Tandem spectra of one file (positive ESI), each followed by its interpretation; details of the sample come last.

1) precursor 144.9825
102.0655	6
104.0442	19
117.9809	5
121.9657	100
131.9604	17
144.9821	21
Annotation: Best ion formula, uncertain: C5H2N2NaS+. A better scan would help confirm this. Some main peaks are unassigned, so the spectrum may be mixed. Eluted at 8.4 min.

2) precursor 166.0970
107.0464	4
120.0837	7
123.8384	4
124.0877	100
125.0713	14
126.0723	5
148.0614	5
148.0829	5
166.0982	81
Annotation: Likely formula C8H11N3O ([M+H]+, ion C8H12N3O+). A better scan would help confirm this. Eluted at 8.7 min.
Peak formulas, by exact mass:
166.0982 precursor
125.0713 C6H9N2O+ (loss of C2H3N)
124.0877 C6H10N3+ (loss of C2H2O)

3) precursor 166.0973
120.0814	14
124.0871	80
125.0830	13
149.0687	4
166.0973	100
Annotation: Likely formula C8H11N3O ([M+H]+, ion C8H12N3O+). A better scan would help confirm this. Eluted at 8.4 min.
Peak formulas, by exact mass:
166.0973 precursor
124.0871 C6H10N3+ (loss of C2H2O)

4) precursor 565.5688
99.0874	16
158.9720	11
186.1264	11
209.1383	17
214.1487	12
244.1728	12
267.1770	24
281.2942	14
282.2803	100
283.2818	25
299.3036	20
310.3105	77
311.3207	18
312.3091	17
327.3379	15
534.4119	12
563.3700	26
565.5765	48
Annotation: Best ion formula, uncertain: C36H73N2O2+. Eluted at 8.7 min.

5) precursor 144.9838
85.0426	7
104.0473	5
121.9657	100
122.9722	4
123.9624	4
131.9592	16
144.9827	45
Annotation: Composition C5H2N2NaS+; not identified further. A better scan would help confirm this. Some main peaks are unassigned, so the spectrum may be mixed. Eluted at 8.4 min.

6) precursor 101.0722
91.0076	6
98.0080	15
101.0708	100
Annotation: Best ion formula, uncertain: C4H9N2O+. A better scan would help confirm this. Eluted at 8.4 min.

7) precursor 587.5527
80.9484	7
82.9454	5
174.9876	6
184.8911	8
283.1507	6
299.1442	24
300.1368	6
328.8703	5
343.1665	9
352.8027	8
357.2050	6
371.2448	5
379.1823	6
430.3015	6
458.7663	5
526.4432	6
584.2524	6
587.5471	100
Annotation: Best ion formula, uncertain: C36H72N2NaO2+. Another ion of the same compound would help confirm this. Eluted at 8.7 min.

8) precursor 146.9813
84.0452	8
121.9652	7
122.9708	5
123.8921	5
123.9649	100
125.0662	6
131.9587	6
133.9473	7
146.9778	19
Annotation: Reads as inorganic or metal-containing ion. Eluted at 8.4 min.

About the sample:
Organism or sample type: Homo sapiens
MS platform: impact
Study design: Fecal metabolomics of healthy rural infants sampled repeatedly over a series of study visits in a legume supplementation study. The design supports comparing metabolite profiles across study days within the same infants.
Time: day 2
Method: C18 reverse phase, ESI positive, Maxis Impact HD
Material: feces
Extract: ethanol-water (9:1)
Clinical group: healthy
Study: Malawi Legume Study
Repository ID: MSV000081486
